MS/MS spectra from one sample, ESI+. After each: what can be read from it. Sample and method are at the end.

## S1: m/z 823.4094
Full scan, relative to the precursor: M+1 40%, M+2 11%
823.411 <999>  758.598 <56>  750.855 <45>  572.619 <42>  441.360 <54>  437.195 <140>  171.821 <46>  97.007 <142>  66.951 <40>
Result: Ion formula probably C40H64NaO16+. Another ion of the same compound would help confirm this. Retention time: 76 s. Collision energy 27.5.

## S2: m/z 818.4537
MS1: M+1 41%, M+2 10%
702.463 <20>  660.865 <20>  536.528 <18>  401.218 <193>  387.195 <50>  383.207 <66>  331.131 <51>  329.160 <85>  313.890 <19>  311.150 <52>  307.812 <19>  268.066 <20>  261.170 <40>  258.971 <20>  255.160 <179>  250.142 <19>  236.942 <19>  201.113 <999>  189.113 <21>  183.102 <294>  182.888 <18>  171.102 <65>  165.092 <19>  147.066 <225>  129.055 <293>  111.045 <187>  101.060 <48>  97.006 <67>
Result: Tentatively O=C1CCCCC(=O)OCCCCOC(=O)CCCCC(=O)OCCCCOC(=O)CCCCC(=O)OCCCCOC(=O)CCCCC(=O)OCCCCO1 (C40H64O16, [M+NH4]+). (p = 0.59). Retention time: 75 s. Collision energy 27.5.
Possible structures for C40H64O16 [M+NH4]+ (probability): 59% O=C1CCCCC(=O)OCCCCOC(=O)CCCCC(=O)OCCCCOC(=O)CCCCC(=O)OCCCCOC(=O)CCCCC(=O)OCCCCO1 | 41% none of these
Peaks: 401.218 = C20H33O8+ | 383.207 = C20H31O7+ | 329.160 = C16H25O7+ | 311.150 = C16H23O6+ | 255.160 = C14H23O4+ | 201.113 = C10H17O4+ | 183.102 = C10H15O3+ | 171.102 = C9H15O3+ | 147.066 = C6H11O4+ | 129.055 = C6H9O3+ | 111.045 = C6H7O2+ | 101.060 = C5H9O2+

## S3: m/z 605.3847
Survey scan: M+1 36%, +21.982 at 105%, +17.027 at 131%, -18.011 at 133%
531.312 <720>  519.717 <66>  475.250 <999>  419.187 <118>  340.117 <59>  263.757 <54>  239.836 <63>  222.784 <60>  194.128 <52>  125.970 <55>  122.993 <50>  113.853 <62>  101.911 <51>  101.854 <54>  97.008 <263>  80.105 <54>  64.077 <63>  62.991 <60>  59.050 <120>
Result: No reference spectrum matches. Candidate ion formulas, none certain: C38H53O6+ (score 0.18, explains 34%). Retention time: 270 s. Collision energy 27.5.

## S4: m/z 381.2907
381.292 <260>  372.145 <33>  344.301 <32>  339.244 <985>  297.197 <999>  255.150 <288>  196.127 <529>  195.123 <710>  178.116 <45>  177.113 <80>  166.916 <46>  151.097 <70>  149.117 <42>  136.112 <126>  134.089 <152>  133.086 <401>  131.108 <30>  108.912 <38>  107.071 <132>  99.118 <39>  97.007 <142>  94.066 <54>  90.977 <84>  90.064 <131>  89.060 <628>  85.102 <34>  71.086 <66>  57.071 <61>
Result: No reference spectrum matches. No formula scored well. Precursor loses C3H6 to 339.244. Fragments with one fitting formula: 151.097 C6H15O4+, 136.112 C9H14N+, 133.086 C6H13O3+, 107.071 C4H11O3+, 89.060 C4H9O2+. The spectrum may be mixed. Retention time: 153 s. Collision energy 27.5.

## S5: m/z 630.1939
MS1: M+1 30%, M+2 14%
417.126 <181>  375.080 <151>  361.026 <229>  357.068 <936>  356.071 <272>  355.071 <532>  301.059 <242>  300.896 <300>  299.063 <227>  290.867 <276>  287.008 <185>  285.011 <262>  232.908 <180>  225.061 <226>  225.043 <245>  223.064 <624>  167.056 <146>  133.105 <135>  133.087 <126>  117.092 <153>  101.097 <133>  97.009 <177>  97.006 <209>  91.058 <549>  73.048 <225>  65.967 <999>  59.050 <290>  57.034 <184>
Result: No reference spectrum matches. No formula scored well. Fragments with one fitting formula: 133.087 C6H13O3+, 117.092 C6H13O2+. Retention time: 321 s. Collision energy 27.5.

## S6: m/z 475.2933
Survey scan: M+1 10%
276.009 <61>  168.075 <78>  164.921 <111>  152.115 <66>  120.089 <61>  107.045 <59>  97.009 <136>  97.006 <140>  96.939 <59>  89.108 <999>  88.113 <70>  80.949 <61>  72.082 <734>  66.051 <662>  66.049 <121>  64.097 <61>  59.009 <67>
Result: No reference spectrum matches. No formula scored well. Fragments with one fitting formula: 89.108 C4H13N2+, 88.113 C5H14N+. Retention time: 79 s. Collision energy 27.5.

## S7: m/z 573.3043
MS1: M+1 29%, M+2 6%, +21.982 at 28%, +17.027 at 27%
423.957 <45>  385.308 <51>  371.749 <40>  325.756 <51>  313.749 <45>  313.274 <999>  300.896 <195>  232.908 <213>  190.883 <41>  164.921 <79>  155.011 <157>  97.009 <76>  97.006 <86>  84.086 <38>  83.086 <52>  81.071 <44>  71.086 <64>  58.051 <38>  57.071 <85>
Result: Probably LPI 16:0, C25H49O12P, as [M+H]+. (p = 0.84). Retention time: 145 s. Collision energy 27.5.
Peaks: 313.274 = C19H37O3+ | 155.011 = C3H8O5P+ | 97.006 = CH6O3P+ | 83.086 = C6H11+ | 81.071 = C6H9+ | 71.086 = C5H11+ | 57.071 = C4H9+

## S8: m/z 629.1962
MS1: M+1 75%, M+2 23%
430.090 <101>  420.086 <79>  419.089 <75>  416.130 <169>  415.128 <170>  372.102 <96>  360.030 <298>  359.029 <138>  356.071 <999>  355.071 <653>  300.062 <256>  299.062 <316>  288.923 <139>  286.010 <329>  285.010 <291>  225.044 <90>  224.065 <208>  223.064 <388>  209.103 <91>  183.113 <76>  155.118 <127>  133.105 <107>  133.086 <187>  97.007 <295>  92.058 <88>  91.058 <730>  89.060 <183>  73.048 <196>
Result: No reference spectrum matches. No formula scored well. Fragments with one fitting formula: 155.118 C8H15N2O+, 133.086 C6H13O3+, 89.060 C4H9O2+. Retention time: 321 s. Collision energy 27.5.

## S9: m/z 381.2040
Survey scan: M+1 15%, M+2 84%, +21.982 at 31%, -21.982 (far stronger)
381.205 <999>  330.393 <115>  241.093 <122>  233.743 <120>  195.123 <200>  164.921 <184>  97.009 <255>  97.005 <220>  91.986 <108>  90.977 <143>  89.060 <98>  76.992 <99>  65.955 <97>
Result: Ion formula C22H30NaO4+; adduct and structure open. Another ion of the same compound would help confirm this. Retention time: 215 s. Collision energy 27.5.

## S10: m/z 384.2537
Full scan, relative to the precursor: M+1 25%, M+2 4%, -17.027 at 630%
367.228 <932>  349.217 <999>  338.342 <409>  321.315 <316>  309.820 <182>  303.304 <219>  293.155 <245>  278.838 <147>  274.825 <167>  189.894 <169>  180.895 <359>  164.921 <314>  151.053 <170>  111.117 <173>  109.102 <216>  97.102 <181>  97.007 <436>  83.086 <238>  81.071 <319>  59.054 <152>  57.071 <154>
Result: Ion C24H34NO3+, likely [M+NH4]+ of C24H30O3; structure open. Retention time: 257 s. Collision energy 27.5.

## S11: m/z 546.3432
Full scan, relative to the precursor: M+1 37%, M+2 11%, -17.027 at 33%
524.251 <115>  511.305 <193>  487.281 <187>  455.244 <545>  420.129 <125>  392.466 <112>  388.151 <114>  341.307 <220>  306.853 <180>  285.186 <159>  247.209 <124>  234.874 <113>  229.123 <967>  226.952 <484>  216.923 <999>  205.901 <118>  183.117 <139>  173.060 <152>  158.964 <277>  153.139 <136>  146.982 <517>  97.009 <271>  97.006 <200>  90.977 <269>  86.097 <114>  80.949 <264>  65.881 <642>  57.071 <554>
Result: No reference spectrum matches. No formula scored well. Fragments with one fitting formula: 153.139 C9H17N2+, 86.097 C5H12N+. Retention time: 262 s. Collision energy 27.5.

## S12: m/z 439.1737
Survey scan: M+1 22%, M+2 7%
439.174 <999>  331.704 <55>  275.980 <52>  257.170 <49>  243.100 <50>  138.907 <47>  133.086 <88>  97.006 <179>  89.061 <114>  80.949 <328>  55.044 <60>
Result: Ion formula C20H32KO8+; adduct and structure open. Another ion of the same compound would help confirm this. Retention time: 60 s. Collision energy 27.5.

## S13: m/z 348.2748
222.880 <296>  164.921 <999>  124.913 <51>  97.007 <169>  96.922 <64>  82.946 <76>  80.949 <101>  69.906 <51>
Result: Ion formula probably C18H38NO5+. Another ion of the same compound would help confirm this. Much of the strong signal is not assigned to this ion. The spectrum may be mixed. Retention time: 88 s. Collision energy 27.5.

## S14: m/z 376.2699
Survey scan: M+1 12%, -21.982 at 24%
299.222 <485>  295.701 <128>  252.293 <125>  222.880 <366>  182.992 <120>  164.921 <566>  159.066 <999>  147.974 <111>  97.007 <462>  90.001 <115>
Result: Ion formula C19H38NO6+; adduct and structure open. This scan alone may not settle the call. Retention time: 206 s. Collision energy 27.5.

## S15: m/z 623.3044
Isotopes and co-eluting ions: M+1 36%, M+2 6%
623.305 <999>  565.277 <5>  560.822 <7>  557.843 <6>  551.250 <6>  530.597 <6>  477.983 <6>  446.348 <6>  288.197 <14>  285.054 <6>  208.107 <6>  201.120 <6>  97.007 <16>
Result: Ion formula C30H48NaO12+; adduct and structure open. Another ion of the same compound would help confirm this. Retention time: 65 s. Collision energy 27.5.

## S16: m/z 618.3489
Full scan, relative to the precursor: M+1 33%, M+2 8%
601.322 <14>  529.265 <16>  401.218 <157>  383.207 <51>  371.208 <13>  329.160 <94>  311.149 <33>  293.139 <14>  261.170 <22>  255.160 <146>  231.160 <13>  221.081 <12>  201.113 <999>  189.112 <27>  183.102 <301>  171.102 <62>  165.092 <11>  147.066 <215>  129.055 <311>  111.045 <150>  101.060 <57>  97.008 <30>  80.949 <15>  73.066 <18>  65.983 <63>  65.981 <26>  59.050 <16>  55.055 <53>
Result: Likely (AA-BD)3 cyclic, O=C1CCCCC(=O)OCCCCOC(=O)CCCCC(=O)OCCCCOC(=O)CCCCC(=O)OCCCCO1 (C30H48O12, [M+NH4]+). Class: Carboxylic acids and derivatives. (p = 0.81). Retention time: 66 s. Collision energy 27.5.
Possible structures for C30H48O12 [M+NH4]+ (probability): 81% (AA-BD)3 cyclic, O=C1CCCCC(=O)OCCCCOC(=O)CCCCC(=O)OCCCCOC(=O)CCCCC(=O)OCCCCO1 | 19% none of these
Peaks: 401.218 = C20H33O8+ | 383.207 = C20H31O7+ | 329.160 = C16H25O7+ | 255.160 = C14H23O4+ | 201.113 = C10H17O4+ | 183.102 = C10H15O3+ | 171.102 = C9H15O3+ | 147.066 = C6H11O4+ | 129.055 = C6H9O3+ | 111.045 = C6H7O2+ | 101.060 = C5H9O2+ | 55.055 = C4H7+

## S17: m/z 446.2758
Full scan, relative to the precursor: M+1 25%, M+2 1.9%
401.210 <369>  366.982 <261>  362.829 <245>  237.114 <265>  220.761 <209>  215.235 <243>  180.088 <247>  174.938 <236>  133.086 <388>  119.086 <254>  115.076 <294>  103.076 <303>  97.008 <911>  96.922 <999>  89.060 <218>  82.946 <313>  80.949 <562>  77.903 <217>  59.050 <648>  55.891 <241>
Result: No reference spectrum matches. No formula scored well. Fragments with one fitting formula: 133.086 C6H13O3+, 119.086 C9H11+, 115.076 C6H11O2+, 103.076 C5H11O2+, 89.060 C4H9O2+. Retention time: 61 s. Collision energy 27.5.

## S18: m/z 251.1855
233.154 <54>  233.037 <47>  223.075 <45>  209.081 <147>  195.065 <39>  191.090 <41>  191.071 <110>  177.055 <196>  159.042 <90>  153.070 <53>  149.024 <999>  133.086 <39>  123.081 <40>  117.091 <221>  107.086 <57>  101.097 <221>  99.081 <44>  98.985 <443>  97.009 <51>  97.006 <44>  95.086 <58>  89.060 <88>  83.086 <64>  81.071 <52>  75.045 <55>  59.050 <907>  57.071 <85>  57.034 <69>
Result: Ion formula probably C12H27O5+. This scan alone may not settle the call. The spectrum may be mixed. Retention time: 80 s. Collision energy 27.5.

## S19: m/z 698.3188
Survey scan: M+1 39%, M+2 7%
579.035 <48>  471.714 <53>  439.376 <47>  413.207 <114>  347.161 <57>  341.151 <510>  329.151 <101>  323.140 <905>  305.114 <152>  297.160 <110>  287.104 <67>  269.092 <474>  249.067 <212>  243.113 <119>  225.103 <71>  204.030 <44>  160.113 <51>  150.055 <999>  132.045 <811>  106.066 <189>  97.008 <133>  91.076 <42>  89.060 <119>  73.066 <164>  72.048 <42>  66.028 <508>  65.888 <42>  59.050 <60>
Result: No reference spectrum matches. No formula scored well. Fragments with one fitting formula: 160.113 C11H14N+, 106.066 C7H8N+. Retention time: 66 s. Collision energy 27.5.

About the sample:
Organism or sample type: Homo sapiens
Mass spectrometer: Thermo Q Exactive Orbitrap
Study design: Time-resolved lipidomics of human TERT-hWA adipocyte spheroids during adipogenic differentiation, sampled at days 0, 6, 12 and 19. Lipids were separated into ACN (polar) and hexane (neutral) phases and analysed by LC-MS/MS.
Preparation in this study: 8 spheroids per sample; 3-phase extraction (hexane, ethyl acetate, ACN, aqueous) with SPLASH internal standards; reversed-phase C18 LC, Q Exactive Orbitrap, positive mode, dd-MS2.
Extract: ACN phase
Material: Adipocyte spheroids
Treatment: adipogenic differentiation cocktail
Strain: TERT-hWA
Method: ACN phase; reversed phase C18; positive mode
Time: day 19
Project: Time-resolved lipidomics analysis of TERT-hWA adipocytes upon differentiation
